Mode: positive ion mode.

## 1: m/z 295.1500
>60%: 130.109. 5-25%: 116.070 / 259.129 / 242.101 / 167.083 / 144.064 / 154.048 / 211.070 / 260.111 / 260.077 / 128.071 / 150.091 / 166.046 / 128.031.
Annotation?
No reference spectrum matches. No formula scored well. Mass differences fit 2 H2O to 259.129. Low-mass fragments fit 116.070 C5H10NO2+. RT 0.2 min.

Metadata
Organism: Homo sapiens
MS platform: impact
Sample: material: feces; treatment: surgery (ileocolonic resection or colectomy); clinical group: Crohn's disease
Study: SEED Grants - IBD Fecal
Accession: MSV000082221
